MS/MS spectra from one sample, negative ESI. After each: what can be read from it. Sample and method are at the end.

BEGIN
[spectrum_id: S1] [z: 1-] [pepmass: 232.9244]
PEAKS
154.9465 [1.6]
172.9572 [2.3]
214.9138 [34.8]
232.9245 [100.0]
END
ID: Likely inorganic or metal-containing ion. tR 3.3 min. Energy setting: 30.

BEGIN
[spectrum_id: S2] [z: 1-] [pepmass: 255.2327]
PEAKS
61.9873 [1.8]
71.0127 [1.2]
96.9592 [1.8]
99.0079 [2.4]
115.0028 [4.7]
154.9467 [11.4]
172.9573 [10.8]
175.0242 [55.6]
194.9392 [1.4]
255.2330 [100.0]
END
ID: Ion formula probably C16H31O2-. This scan alone may not settle the call. tR 3.3 min. Energy setting: 30.

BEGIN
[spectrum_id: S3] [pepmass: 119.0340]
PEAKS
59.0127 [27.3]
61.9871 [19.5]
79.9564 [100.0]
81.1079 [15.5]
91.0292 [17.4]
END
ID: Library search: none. No confident formula. Neutral losses: C2H4O2 to 59.0127. tR 3.2 min. Energy setting: 30.

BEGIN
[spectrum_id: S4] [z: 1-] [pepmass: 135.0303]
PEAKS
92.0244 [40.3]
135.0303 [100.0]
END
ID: Ion formula probably C4H7O5-. Another ion of the same compound would help confirm this. tR 3.2 min. Energy setting: 30.

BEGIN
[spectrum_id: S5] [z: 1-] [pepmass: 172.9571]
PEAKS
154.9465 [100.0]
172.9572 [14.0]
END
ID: Likely inorganic or metal-containing ion. tR 3.3 min. Energy setting: 30.

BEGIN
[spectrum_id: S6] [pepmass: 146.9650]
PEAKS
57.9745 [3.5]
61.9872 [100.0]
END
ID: Likely inorganic or metal-containing ion. tR 3.2 min. Energy setting: 30.

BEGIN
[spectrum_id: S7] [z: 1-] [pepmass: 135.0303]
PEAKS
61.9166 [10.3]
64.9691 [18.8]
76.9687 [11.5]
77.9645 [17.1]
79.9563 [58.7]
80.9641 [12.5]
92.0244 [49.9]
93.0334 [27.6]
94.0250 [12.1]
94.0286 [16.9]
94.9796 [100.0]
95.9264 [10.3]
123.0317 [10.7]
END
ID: Ion formula probably C4H7O5-. Another ion of the same compound would help confirm this. Much of the strong signal is not assigned to this ion. tR 3.2 min. Energy setting: 30.

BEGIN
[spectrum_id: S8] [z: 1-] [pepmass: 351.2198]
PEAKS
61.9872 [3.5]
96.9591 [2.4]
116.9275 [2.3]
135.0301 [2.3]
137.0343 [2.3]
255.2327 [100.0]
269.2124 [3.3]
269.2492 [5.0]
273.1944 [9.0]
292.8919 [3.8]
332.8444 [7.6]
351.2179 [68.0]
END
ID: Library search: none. Ranked ion formulas (unconfirmed): C17H35O5S- (score 0.09, explains 31%). tR 3.2 min. Energy setting: 30.

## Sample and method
Species: Mus musculus
Acquired on: Thermo Q Exactive HF-X Orbitrap
Preparation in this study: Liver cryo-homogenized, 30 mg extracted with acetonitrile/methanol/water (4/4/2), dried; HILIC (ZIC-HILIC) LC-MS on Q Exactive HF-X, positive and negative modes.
Method: HILIC negative mode
Treatment: fed (control)
Genotype: wild type
Extract: acetonitrile/methanol/water 4/4/2
Material: Liver
Title: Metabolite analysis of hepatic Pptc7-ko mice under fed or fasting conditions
